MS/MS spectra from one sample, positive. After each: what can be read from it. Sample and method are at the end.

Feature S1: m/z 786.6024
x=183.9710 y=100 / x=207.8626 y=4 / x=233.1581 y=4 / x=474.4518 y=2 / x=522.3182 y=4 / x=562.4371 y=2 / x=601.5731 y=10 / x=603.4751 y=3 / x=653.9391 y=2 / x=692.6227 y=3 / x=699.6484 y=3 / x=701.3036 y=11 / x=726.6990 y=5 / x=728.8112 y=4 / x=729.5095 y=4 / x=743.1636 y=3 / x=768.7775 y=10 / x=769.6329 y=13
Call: Tentative composition C44H85NO8P+. Much of the strong signal is not assigned to this ion. It comes off at 28.0 min.

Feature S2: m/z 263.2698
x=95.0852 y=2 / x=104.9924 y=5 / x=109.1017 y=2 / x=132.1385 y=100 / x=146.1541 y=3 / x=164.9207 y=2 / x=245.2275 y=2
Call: Tentative composition C14H35N2O2+. (p = 0.74). It comes off at 28.1 min.
Fragment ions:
  132.1385 = C7H18NO+

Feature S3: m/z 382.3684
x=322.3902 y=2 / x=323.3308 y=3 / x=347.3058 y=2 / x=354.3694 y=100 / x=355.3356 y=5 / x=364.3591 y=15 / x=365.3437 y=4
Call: The ion is C24H48NO2+. A better scan would help confirm this. It comes off at 28.3 min.

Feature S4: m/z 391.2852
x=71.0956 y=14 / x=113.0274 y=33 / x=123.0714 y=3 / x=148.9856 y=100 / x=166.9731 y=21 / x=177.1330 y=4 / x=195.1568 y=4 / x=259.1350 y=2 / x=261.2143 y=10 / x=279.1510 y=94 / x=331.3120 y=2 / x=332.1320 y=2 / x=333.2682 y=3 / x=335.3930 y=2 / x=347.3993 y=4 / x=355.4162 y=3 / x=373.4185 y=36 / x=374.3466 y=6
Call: Tentative composition C24H39O4+. A better scan would help confirm this. Much of the strong signal is not assigned to this ion. It comes off at 28.4 min.

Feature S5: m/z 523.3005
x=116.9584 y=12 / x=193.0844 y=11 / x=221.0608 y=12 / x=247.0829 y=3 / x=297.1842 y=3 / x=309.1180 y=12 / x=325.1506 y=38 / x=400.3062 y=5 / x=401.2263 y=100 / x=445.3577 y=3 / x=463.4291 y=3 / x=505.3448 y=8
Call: Candidate ion formulas, none certain: C25H44N2NaO8+, score 0.13. It comes off at 29.1 min.

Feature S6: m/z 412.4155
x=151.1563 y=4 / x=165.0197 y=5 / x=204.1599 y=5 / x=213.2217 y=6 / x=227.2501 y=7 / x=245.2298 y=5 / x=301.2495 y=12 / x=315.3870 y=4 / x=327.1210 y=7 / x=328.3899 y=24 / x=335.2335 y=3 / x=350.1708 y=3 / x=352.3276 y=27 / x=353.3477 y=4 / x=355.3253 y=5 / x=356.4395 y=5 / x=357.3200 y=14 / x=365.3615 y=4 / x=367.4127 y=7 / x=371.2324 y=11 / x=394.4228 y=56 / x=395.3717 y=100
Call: Tentative composition C26H54NO2+. Much of the strong signal is not assigned to this ion. It comes off at 29.4 min.

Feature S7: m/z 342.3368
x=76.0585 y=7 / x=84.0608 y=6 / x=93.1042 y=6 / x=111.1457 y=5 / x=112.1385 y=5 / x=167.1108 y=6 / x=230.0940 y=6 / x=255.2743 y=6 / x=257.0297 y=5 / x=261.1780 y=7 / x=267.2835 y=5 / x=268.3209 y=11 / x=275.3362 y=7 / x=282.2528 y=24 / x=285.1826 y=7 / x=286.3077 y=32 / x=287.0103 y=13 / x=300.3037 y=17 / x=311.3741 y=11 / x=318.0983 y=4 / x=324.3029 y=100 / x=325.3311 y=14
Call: Tentative composition C21H44NO2+. (p = 0.85). It comes off at 29.7 min.

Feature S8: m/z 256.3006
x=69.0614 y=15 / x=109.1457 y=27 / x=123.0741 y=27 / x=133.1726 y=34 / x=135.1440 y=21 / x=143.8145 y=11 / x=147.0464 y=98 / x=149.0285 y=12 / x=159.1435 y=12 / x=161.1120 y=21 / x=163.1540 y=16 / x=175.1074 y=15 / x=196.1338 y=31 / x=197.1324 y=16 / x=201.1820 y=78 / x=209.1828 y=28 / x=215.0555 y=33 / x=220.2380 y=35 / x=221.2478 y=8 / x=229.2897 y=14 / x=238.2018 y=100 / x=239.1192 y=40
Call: Tentative composition C17H38N+. Much of the strong signal is not assigned to this ion. It comes off at 29.8 min.

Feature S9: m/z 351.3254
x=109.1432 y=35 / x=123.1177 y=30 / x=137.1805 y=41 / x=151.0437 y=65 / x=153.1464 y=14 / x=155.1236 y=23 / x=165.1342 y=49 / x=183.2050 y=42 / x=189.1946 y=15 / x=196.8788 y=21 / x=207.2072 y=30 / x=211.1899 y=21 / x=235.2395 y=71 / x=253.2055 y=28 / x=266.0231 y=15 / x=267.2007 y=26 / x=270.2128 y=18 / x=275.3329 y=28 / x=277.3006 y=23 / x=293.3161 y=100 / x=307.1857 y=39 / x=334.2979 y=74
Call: Losses from the precursor: NH3 to 334.2979. Fragments with one fitting formula: 123.1177 C9H15+. It comes off at 30.1 min.

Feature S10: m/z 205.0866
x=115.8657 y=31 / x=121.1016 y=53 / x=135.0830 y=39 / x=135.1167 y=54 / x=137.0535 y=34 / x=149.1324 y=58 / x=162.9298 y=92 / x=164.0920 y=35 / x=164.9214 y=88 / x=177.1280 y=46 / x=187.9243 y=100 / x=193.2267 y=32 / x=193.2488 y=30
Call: Tentative composition C12H13O3+. This spectrum alone may not be enough to confirm it. It comes off at 30.8 min.

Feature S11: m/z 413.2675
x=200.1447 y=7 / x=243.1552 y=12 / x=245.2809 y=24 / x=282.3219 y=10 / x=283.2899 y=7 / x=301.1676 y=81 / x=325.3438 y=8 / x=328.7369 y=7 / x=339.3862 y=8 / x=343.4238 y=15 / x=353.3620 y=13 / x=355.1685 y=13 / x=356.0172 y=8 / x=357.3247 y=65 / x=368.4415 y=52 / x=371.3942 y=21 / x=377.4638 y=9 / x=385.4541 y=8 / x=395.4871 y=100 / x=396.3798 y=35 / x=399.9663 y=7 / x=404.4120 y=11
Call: The ion is C24H38NaO4+. A better scan would help confirm this. Much of the strong signal is not assigned to this ion. It comes off at 31.3 min.

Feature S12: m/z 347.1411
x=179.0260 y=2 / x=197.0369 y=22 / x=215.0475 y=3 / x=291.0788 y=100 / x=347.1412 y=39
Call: Losses from the precursor: C4H8 to 291.0788. Candidate ion formulas, none certain: C19H24O4P+, score 0.79; C20H24ClO3+, score 0.13. The first would be C19H23O4P as [M+H]+. Under C19H24O4P+: main product ions: 291.0788 C15H16O4P+, 197.0369 C9H10O3P+. It comes off at 31.4 min.

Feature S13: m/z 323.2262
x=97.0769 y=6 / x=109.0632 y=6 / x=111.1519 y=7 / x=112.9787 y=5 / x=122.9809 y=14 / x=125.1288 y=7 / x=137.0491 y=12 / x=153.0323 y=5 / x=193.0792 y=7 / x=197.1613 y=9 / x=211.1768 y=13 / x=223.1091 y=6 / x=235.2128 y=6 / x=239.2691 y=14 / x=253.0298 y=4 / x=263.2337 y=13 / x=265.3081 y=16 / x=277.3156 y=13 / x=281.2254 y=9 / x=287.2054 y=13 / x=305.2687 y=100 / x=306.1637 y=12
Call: Losses from the precursor: 2 H2O to 287.2054. Fragments with one fitting formula: 97.0769 C5H9N2+. It comes off at 31.6 min.

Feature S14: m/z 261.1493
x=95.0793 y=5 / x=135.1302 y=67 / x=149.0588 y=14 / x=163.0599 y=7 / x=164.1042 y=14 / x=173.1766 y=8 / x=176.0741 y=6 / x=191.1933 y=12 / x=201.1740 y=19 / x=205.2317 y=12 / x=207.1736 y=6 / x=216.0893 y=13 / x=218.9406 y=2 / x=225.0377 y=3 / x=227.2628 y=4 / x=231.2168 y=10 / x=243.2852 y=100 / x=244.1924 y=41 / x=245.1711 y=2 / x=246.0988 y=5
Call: Tentative composition C16H21O3+. A better scan would help confirm this. Much of the strong signal is not assigned to this ion. It comes off at 31.9 min.

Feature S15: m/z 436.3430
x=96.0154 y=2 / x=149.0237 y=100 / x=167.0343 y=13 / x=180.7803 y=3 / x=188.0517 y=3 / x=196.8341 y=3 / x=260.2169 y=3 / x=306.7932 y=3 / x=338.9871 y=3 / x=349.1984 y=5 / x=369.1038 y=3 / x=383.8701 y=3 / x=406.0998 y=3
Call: Tentative composition C26H46NO4+. A better scan would help confirm this. (p = 0.87). It comes off at 32.4 min.
Chance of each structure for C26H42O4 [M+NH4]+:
  10% Dinonyl phthalate, CCCCCCCCCOC(=O)c1ccccc1C(=O)OCCCCCCCCC
  7% 2-octadecoxycarbonylbenzoic acid, CCCCCCCCCCCCCCCCCCOC(=O)c1ccccc1C(=O)O
  4% Octyl decyl phthalate, CCCCCCCCCCOC(=O)c1ccccc1C(=O)OCCCCCCCC
  4% 2-(16-methylheptadecan-7-yloxycarbonyl)benzoic acid, CCCCCCC(CCCCCCCCC(C)C)OC(=O)c1ccccc1C(=O)O
  4% 2-(2-methylheptadecan-4-yloxycarbonyl)benzoic acid, CCCCCCCCCCCCCC(CC(C)C)OC(=O)c1ccccc1C(=O)O
  71% something else
Fragment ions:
  149.0237 = C8H5O3+
  167.0343 = C8H7O4+

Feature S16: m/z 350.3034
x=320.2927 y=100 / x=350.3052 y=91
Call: Tentative composition C20H41NNaO2+. (p = 0.62). It comes off at 32.5 min.
Fragment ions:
  320.2927 = C19H39NNaO+
  350.3052 = C20H41NNaO2+ precursor

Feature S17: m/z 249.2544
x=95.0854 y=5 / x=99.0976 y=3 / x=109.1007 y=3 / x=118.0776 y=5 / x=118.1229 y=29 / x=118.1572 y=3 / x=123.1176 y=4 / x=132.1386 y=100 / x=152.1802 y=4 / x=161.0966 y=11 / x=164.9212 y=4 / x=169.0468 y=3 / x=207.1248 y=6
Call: Fragments with one fitting formula: 132.1386 C7H18NO+, 118.1229 C6H16NO+. It comes off at 32.5 min.

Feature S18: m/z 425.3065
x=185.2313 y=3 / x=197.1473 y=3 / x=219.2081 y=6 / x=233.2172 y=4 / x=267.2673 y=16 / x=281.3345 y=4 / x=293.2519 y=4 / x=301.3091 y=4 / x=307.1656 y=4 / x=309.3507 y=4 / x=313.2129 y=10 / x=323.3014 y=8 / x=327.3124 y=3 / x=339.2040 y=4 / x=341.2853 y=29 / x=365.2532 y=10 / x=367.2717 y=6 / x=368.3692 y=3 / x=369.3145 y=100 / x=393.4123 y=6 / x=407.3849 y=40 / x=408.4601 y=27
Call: Tentative composition C28H41O3+. (p = 0.59). It comes off at 32.8 min.
Fragment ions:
  341.2853 = C24H37O+
  369.3145 = C26H41O+

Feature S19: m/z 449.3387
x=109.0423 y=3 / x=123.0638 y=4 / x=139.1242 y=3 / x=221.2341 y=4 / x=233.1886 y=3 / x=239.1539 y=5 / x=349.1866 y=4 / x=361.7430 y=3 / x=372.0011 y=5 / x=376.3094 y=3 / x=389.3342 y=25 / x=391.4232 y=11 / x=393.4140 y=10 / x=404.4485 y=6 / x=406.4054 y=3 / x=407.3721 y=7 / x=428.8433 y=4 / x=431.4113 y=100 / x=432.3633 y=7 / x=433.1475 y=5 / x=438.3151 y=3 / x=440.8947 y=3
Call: Tentative composition C26H45N2O4+. A better scan would help confirm this. Much of the strong signal is not assigned to this ion. It comes off at 33.7 min.

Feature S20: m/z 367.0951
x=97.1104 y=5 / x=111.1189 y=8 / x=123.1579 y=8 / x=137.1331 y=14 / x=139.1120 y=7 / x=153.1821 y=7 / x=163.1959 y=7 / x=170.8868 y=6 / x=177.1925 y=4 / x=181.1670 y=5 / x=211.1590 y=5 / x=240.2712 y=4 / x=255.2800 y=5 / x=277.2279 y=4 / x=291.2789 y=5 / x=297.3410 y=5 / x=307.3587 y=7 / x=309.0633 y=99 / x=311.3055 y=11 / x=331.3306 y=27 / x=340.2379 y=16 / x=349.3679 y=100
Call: Fragments with one fitting formula: 139.1120 C9H15O+, 137.1331 C10H17+. It comes off at 34.2 min.

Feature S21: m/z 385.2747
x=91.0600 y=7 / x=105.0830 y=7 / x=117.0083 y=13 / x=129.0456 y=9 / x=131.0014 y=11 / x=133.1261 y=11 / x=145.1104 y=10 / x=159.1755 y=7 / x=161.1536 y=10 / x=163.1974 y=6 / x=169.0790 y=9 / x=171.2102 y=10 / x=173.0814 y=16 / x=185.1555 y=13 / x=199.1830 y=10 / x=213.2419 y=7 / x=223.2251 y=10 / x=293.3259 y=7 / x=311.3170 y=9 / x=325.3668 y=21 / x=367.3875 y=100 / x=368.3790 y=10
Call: The ion is C25H37O3+. A better scan would help confirm this. Much of the strong signal is not assigned to this ion. It comes off at 34.3 min.

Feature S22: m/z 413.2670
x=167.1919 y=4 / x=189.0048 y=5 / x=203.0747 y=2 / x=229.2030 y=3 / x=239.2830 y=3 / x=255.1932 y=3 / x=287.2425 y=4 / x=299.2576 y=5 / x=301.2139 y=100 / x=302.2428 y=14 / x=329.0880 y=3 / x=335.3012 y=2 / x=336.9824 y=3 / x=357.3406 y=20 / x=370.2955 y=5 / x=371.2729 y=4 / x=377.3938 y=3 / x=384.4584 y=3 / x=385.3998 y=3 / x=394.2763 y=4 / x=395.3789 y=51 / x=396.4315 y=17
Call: Tentative composition C24H38NaO4+. It comes off at 34.4 min.

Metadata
Organism: Homo sapiens
Instrument: LTQ Orbitrap Velos
Run details: material: primary lung fibroblasts; treatment: mock infection (no virus); method: lipidomics LC-MS/MS, positive mode, HSS T3, LTQ Orbitrap Velos; time: 12 h
Study: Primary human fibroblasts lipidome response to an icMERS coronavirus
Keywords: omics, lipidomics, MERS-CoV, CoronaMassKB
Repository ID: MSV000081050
